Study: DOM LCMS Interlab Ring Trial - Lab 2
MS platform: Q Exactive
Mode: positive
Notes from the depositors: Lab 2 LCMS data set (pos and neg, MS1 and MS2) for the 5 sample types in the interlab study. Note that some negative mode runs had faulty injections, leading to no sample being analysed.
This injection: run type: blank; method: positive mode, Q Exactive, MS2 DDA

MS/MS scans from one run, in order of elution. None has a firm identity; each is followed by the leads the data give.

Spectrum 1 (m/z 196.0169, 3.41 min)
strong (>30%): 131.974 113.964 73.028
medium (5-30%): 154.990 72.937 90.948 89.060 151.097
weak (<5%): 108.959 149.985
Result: Probably not a sample metabolite as such: iron adduct ion, FeC6H10N3O+. Estimated probability 0.90.

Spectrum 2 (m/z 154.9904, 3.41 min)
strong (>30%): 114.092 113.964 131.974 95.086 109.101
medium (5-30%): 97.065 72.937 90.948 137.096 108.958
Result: Probably not a sample metabolite as such: iron adduct ion, FeC4H7N2O+. Estimated probability 0.92.

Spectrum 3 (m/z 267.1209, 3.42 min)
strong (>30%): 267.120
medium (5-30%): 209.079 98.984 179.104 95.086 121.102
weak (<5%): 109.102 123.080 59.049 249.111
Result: Likely formula C12H20O5 ([M+Na]+, ion C12H20NaO5+). Estimated probability 0.85.
Peak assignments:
267.120 C12H20NaO5+ (precursor)
249.111 C12H18NaO4+
209.079 C9H14NaO4+
179.104 C9H16NaO2+
109.102 C8H13+
95.086 C7H11+
59.049 C3H7O+

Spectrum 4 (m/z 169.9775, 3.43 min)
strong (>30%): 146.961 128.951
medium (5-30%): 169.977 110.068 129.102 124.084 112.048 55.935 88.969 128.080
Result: Reads as inorganic or metal-containing ion. Estimated probability 0.80.

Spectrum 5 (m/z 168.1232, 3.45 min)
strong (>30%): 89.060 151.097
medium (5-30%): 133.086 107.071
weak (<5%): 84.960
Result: [M+NH4]+ of C6H14O4, probably Triethylene glycol, OCCOCCOCCO. Likely class: Organooxygen compounds. Estimated probability 0.80.
Ranked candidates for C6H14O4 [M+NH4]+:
Triethylene glycol, OCCOCCOCCO 0.80
none of these 0.20
Peak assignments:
151.097 C6H15O4+
133.086 C6H13O3+
107.071 C4H11O3+
89.060 C4H9O2+

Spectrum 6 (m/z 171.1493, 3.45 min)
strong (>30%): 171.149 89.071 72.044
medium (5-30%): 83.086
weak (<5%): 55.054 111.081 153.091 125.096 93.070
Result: Tentatively 3-Cyclohexyl-1,1-dimethylurea, CN(C)C(=O)NC1CCCCC1 or a related isomer (C9H18N2O, [M+H]+). Estimated probability 0.57.
Ranked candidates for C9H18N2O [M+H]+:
3-Cyclohexyl-1,1-dimethylurea, CN(C)C(=O)NC1CCCCC1 0.33
none of these 0.67
Peak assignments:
171.149 C9H19N2O+ (precursor)
111.081 C7H11O+
89.071 C3H9N2O+
83.086 C6H11+
72.044 C3H6NO+
55.054 C4H7+

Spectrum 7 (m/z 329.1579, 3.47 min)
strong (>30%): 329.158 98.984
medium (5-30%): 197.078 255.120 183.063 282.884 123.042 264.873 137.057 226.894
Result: Candidate ion formulas, none certain: C14H26NaO7+ (score 0.24, explains 66%).

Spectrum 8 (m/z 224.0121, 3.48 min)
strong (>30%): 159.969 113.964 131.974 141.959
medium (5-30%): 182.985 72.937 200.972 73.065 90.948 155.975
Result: Reads as inorganic or metal-containing ion. Estimated probability 0.80.

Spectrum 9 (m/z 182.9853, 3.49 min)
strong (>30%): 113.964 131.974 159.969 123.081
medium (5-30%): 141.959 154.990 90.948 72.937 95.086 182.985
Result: Reads as inorganic or metal-containing ion. A better scan would help confirm this. Estimated probability 0.78.

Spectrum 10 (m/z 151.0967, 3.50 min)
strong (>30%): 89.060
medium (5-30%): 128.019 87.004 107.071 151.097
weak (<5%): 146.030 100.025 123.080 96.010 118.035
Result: [M+H]+ of C6H14O4; best candidate, uncertain: Triethylene glycol, OCCOCCOCCO. Likely class: Organooxygen compounds. Estimated probability 0.53.
Ranked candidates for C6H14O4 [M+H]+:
Triethylene glycol, OCCOCCOCCO 0.53
none of these 0.47
Peak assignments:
151.097 C6H15O4+ (precursor)
107.071 C4H11O3+
89.060 C4H9O2+

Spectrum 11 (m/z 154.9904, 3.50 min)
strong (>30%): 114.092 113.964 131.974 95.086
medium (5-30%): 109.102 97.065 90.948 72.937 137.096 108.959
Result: Probably not a sample metabolite as such: iron adduct ion, FeC4H7N2O+. Estimated probability 0.92.

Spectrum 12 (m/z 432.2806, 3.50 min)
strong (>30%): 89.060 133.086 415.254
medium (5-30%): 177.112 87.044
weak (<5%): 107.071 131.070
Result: [M+NH4]+ of C18H38O10, probably Nonaethylene glycol, OCCOCCOCCOCCOCCOCCOCCOCCOCCO. Estimated probability 0.88.
Ranked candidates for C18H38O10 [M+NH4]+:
Nonaethylene glycol, OCCOCCOCCOCCOCCOCCOCCOCCOCCO 0.88
none of these 0.12
Peak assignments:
415.254 C18H39O10+
177.112 C8H17O4+
133.086 C6H13O3+
107.071 C4H11O3+
89.060 C4H9O2+
87.044 C4H7O2+

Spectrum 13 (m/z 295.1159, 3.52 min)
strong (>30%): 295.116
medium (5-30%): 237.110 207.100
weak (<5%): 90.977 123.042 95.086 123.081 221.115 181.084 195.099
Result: Tentative composition C13H20NaO6+. Estimated probability 0.65.
Peak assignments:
295.116 C13H20NaO6+ (precursor)
237.110 C11H18NaO4+
221.115 C11H18NaO3+
207.100 C10H16NaO3+
195.099 C9H16NaO3+
181.084 C8H14NaO3+
123.042 C5H8NaO2+
95.086 C7H11+

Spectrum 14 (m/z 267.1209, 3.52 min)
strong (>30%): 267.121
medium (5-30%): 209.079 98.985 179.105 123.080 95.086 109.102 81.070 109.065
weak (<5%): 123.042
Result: Likely formula C12H20O5 ([M+Na]+, ion C12H20NaO5+). Estimated probability 0.84.
Peak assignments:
267.121 C12H20NaO5+ (precursor)
209.079 C9H14NaO4+
179.105 C9H16NaO2+
123.042 C5H8NaO2+
109.102 C8H13+
109.065 C7H9O+
95.086 C7H11+
81.070 C6H9+

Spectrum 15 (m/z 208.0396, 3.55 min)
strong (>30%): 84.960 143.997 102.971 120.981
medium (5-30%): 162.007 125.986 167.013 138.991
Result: Probably not a sample metabolite as such: calcium adduct ion, CaC7H10N3O2+. Estimated probability 0.80.

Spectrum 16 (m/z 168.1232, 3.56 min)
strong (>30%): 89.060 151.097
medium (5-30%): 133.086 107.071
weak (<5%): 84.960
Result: [M+NH4]+ of C6H14O4, probably Triethylene glycol, OCCOCCOCCO. Estimated probability 0.80.
Ranked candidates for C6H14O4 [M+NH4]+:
Triethylene glycol, OCCOCCOCCO 0.80
none of these 0.20
Peak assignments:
151.097 C6H15O4+
133.086 C6H13O3+
107.071 C4H11O3+
89.060 C4H9O2+

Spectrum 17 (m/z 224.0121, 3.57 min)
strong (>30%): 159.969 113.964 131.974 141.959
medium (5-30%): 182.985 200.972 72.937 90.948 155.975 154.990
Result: Reads as inorganic or metal-containing ion. Estimated probability 0.80.

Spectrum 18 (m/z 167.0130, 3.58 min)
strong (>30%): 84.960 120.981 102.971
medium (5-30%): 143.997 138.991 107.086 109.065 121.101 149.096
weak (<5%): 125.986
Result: Reads as inorganic or metal-containing ion. Estimated probability 0.80.

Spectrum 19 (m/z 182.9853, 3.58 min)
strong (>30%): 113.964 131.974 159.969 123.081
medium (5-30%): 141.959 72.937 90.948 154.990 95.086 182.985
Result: Reads as inorganic or metal-containing ion. A better scan would help confirm this. Estimated probability 0.78.

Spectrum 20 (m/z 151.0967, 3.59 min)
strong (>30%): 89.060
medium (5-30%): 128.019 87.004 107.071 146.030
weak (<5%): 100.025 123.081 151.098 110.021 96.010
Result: [M+H]+ of C6H14O4; best candidate, uncertain: Triethylene glycol, OCCOCCOCCO. Estimated probability 0.53.
Ranked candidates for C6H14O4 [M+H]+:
Triethylene glycol, OCCOCCOCCO 0.53
none of these 0.47
Peak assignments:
151.098 C6H15O4+ (precursor)
107.071 C4H11O3+
89.060 C4H9O2+

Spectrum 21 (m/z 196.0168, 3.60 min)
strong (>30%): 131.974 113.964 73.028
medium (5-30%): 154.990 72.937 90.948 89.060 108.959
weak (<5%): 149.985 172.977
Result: Probably not a sample metabolite as such: iron adduct ion, FeC6H10N3O+. Estimated probability 0.90.

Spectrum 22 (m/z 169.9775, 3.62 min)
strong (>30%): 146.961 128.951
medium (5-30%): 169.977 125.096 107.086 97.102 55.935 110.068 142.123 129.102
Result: Reads as inorganic or metal-containing ion. A better scan would help confirm this. Estimated probability 0.78.

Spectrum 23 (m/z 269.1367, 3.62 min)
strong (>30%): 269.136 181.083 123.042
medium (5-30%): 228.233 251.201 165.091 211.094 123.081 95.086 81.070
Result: Tentative composition C12H22NaO5+. Estimated probability 0.58.
Peak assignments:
269.136 C12H22NaO5+ (precursor)
211.094 C9H16NaO4+
181.083 C8H14NaO3+
165.091 C10H13O2+
123.042 C5H8NaO2+
95.086 C7H11+
81.070 C6H9+

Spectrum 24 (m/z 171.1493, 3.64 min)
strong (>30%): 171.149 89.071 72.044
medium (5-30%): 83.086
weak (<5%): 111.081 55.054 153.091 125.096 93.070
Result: Tentatively 3-Cyclohexyl-1,1-dimethylurea, CN(C)C(=O)NC1CCCCC1 or a related isomer (C9H18N2O, [M+H]+). Estimated probability 0.57.
Ranked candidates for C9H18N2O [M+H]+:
3-Cyclohexyl-1,1-dimethylurea, CN(C)C(=O)NC1CCCCC1 0.33
none of these 0.67
Peak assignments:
171.149 C9H19N2O+ (precursor)
125.096 C8H13O+
111.081 C7H11O+
89.071 C3H9N2O+
83.086 C6H11+
72.044 C3H6NO+
55.054 C4H7+

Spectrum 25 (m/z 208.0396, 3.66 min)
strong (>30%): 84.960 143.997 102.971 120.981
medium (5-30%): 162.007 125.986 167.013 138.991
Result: Probably not a sample metabolite as such: calcium adduct ion, CaC7H10N3O2+. Estimated probability 0.80.

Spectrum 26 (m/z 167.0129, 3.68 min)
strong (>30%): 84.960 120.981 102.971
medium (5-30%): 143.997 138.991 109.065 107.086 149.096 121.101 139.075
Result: Reads as inorganic or metal-containing ion. Estimated probability 0.80.

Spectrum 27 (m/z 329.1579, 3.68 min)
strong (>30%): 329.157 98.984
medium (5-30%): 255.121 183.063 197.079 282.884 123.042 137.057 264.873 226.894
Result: Tentative composition C14H26NaO7+. Another ion of the same compound would help confirm this. Estimated probability 0.70.
Peak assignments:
329.157 C14H26NaO7+ (precursor)
255.121 C11H20NaO5+
197.079 C8H14NaO4+
183.063 C7H12NaO4+
137.057 C6H10NaO2+
123.042 C5H8NaO2+

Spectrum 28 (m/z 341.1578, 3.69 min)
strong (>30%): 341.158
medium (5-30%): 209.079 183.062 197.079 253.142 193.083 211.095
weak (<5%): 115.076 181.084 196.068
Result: Tentative composition C15H26NaO7+. Estimated probability 0.60.
Peak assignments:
341.158 C15H26NaO7+ (precursor)
253.142 C12H22NaO4+
211.095 C9H16NaO4+
209.079 C9H14NaO4+
197.079 C8H14NaO4+
193.083 C9H14NaO3+
183.062 C7H12NaO4+
181.084 C8H14NaO3+
115.076 C6H11O2+

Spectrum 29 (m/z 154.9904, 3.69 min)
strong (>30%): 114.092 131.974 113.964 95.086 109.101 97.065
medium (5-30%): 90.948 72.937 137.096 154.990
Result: Probably not a sample metabolite as such: iron adduct ion, FeC4H7N2O+. Estimated probability 0.92.

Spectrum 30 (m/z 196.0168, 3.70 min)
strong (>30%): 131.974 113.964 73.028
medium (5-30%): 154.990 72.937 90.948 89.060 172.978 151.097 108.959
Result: Probably not a sample metabolite as such: iron adduct ion, FeC6H10N3O+. Estimated probability 0.90.

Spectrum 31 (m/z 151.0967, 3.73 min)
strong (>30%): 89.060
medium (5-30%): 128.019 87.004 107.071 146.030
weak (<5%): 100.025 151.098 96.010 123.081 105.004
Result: Tentatively Triethylene glycol, OCCOCCOCCO or a related isomer (C6H14O4, [M+H]+). Estimated probability 0.52.
Ranked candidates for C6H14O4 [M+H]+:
Triethylene glycol, OCCOCCOCCO 0.42
none of these 0.58
Peak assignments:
151.098 C6H15O4+ (precursor)
107.071 C4H11O3+
89.060 C4H9O2+

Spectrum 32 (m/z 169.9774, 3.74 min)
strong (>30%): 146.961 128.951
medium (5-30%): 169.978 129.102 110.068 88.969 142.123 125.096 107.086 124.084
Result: Reads as inorganic or metal-containing ion. Estimated probability 0.80.

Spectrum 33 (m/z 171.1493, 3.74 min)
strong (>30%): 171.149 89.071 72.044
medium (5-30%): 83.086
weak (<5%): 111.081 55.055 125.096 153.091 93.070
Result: Tentatively 3-Cyclohexyl-1,1-dimethylurea, CN(C)C(=O)NC1CCCCC1 or a related isomer (C9H18N2O, [M+H]+). Estimated probability 0.57.
Ranked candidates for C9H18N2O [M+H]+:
3-Cyclohexyl-1,1-dimethylurea, CN(C)C(=O)NC1CCCCC1 0.33
none of these 0.67
Peak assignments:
171.149 C9H19N2O+ (precursor)
125.096 C8H13O+
111.081 C7H11O+
89.071 C3H9N2O+
83.086 C6H11+
72.044 C3H6NO+
55.055 C4H7+

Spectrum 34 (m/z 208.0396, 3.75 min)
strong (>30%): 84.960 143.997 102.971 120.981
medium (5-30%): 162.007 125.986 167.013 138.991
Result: Probably not a sample metabolite as such: calcium adduct ion, CaC7H10N3O2+. Estimated probability 0.80.
